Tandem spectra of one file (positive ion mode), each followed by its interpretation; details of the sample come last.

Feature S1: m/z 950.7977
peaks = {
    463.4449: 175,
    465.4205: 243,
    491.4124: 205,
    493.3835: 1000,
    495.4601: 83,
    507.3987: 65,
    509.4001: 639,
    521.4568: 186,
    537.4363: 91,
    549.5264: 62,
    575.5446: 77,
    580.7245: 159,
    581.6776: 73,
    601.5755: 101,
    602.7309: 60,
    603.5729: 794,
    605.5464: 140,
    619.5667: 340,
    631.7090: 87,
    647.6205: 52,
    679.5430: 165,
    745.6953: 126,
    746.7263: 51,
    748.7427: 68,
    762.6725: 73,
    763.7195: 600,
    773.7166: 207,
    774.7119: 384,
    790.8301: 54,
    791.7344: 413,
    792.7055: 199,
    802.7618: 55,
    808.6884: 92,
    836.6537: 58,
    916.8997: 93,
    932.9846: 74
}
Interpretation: Tentative composition C57H108NO9+. This scan alone may not settle the call. Estimated probability 0.76. RT 70.3 min.
Peaks: 836.6537: C49H90NO9+ (C8H18 lost) | 802.7618: C52H100NO4+ (C5H8O5 lost) | 792.7055: C49H94NO6+ (C8H14O3 lost) | 774.7119: C46H96NO7+ (C11H12O2 lost) | 745.6953: C48H91NO4+• | 631.7090: C45H91+ | 619.5667: C40H75O4+ | 605.5464: C39H73O4+ | 601.5755: C37H77O5+ | 509.4001: C37H51N+• | 507.3987: C38H51+ | 493.3835: C37H49+ | 491.4124: C34H53NO+•

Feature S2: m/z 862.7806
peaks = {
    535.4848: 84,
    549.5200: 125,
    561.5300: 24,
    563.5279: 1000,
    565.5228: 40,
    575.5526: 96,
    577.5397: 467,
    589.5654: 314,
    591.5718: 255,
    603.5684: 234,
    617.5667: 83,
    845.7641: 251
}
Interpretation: Tentative composition C54H104NO6+. This scan alone may not settle the call. Estimated probability 0.77. RT 71.8 min.
Peaks: 617.5667: C37H77O6+ | 603.5684: C40H75O3+ | 591.5718: C39H75O3+ | 549.5200: C36H69O3+

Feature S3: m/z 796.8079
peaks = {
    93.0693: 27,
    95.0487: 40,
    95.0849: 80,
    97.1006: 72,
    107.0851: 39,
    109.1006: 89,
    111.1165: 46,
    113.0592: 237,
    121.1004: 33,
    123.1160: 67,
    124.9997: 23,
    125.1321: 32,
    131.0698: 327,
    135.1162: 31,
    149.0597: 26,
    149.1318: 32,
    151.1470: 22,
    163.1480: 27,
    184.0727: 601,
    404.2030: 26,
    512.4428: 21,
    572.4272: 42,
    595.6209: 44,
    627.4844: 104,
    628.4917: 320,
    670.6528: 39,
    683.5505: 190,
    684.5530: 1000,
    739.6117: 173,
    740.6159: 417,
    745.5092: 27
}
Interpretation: By mass alone: 131.0698 C6H11O3+, 123.1160 C9H15+, 109.1006 C8H13+, 97.1006 C7H13+, 95.0849 C7H11+. RT 70.0 min.

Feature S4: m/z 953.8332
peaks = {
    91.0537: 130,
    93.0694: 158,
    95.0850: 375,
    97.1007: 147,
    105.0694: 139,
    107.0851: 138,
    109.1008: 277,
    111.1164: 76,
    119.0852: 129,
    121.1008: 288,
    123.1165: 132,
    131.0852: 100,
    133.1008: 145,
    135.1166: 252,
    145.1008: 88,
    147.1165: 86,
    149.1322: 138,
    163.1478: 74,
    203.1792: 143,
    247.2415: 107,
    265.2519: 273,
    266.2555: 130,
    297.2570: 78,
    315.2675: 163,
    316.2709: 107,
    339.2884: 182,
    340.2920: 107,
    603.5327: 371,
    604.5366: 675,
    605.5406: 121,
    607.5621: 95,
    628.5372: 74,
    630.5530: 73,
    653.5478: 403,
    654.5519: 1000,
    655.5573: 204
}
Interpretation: The ion is C61H110NO6+. What was isolated is the M+1 isotope of that ion. Estimated probability 0.98. RT 71.8 min.

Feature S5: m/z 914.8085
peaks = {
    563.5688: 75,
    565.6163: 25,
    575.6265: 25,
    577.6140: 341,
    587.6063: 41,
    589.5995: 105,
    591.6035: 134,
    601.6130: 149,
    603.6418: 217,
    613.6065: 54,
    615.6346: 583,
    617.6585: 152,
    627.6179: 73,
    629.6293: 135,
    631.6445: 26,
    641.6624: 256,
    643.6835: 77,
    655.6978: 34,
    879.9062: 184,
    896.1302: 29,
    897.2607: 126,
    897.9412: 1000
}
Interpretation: Tentative composition C58H108NO6+. This scan alone may not settle the call. RT 72.0 min.

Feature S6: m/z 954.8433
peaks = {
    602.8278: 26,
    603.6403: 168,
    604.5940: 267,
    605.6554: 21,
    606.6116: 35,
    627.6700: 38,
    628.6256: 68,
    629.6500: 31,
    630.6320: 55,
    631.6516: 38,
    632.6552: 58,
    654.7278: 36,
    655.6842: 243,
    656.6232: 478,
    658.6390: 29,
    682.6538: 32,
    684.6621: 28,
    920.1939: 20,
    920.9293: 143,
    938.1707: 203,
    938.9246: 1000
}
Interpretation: Tentative composition C61H112NO6+. Much of the strong signal is not assigned to this ion. RT 72.4 min.

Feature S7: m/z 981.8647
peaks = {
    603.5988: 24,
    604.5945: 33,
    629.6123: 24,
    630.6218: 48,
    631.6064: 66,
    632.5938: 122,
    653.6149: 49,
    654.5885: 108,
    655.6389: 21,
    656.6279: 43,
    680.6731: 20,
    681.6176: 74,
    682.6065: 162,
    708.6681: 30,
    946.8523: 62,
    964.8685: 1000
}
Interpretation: The ion is C63H114NO6+. What was isolated is the M+1 isotope of that ion. RT 72.6 min.

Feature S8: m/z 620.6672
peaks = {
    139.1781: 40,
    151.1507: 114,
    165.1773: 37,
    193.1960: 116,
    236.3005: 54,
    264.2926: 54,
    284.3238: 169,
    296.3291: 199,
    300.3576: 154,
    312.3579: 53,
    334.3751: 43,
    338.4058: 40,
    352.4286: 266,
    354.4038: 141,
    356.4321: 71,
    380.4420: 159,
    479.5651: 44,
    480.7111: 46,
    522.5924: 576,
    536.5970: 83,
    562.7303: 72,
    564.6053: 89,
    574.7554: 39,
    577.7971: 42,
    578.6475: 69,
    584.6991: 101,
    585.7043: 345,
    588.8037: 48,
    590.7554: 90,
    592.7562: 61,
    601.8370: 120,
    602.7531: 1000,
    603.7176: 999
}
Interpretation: Tentative composition C42H86NO+. RT 69.7 min.

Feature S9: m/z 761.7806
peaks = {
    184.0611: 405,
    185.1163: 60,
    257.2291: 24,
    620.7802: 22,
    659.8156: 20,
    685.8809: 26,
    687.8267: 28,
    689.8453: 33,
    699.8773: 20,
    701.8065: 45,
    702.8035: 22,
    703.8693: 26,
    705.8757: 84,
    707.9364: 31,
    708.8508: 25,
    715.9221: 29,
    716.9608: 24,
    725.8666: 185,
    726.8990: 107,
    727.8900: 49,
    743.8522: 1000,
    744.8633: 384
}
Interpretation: Tentative composition C50H101N2O2+. This ion alone may not settle the call. RT 70.8 min.

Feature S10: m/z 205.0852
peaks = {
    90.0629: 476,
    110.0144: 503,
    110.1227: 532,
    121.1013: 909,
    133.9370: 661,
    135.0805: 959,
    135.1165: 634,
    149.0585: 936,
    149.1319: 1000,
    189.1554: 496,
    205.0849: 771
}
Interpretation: Tentative composition C12H13O3+. This scan alone may not settle the call. RT 67.4 min.

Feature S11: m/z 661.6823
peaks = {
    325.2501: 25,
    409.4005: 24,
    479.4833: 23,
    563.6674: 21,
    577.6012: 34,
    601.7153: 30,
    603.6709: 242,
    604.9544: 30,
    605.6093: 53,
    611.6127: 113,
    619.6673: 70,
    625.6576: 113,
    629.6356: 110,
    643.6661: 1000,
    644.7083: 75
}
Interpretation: Tentative composition C45H89O2+. This ion alone may not settle the call. RT 70.2 min.

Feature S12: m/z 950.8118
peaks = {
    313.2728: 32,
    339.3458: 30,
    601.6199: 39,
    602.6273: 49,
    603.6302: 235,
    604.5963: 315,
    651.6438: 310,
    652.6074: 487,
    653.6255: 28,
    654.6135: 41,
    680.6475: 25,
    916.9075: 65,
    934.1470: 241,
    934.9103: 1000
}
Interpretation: Tentative composition C61H108NO6+. RT 71.3 min.

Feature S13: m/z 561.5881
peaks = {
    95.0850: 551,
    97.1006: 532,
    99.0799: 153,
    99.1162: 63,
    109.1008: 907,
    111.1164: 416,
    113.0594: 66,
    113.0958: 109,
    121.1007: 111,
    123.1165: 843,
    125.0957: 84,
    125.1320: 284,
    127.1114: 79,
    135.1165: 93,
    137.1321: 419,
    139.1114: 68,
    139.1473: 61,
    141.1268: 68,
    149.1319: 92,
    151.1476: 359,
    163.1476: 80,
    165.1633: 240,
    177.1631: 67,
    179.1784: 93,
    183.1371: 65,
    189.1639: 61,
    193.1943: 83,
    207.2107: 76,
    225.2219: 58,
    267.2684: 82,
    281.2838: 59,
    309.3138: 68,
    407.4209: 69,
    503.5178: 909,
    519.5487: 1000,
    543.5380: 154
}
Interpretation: By mass alone: 165.1633 C12H21+, 163.1476 C12H19+, 151.1476 C11H19+, 149.1319 C11H17+, 141.1268 C9H17O+, 139.1473 C10H19+, 139.1114 C9H15O+, 137.1321 C10H17+, 135.1165 C10H15+, 127.1114 C8H15O+, 125.1320 C9H17+, 125.0957 C8H13O+, 123.1165 C9H15+, 121.1007 C9H13+, 113.0958 C7H13O+, 113.0594 C6H9O2+, 111.1164 C8H15+, 109.1008 C8H13+, 99.1162 C7H15+, 97.1006 C7H13+, 95.0850 C7H11+. RT 67.1 min.

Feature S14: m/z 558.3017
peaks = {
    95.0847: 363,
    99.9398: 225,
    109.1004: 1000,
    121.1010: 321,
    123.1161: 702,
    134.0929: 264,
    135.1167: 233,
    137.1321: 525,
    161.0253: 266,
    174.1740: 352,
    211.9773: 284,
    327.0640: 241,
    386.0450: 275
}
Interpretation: By mass alone: 137.1321 C10H17+, 135.1167 C10H15+, 123.1161 C9H15+, 121.1010 C9H13+, 109.1004 C8H13+, 95.0847 C7H11+. RT 68.9 min.

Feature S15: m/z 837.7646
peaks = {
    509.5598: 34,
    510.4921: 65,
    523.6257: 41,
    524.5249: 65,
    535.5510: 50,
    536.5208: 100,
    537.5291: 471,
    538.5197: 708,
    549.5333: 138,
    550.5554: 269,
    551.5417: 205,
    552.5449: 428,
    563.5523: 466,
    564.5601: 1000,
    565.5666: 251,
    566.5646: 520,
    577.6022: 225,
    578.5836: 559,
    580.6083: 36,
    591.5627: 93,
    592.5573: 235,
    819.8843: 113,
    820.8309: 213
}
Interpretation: Tentative composition C52H102NO6+. What was isolated is the M+1 isotope of that ion. RT 71.8 min.

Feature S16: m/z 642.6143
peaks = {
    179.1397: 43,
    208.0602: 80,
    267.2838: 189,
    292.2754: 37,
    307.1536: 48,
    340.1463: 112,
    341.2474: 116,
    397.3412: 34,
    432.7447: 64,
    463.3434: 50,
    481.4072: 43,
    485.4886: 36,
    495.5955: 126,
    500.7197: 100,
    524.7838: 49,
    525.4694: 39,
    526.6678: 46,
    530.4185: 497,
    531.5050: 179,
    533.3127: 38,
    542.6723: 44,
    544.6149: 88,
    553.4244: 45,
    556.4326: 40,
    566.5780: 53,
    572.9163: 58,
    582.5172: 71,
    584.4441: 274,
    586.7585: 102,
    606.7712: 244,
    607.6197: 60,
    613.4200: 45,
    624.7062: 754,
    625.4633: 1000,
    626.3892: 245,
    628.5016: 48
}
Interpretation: Tentative composition C43H80NO2+. This scan alone may not settle the call. RT 74.2 min.

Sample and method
Sample origin: Homo sapiens
Acquired on: LTQ Orbitrap Velos
Extract: MPLEx chloroform phase (lipids)
Material: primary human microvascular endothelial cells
Treatment: mock infection
Method: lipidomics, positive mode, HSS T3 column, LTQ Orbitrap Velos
Time: 36 h
Project: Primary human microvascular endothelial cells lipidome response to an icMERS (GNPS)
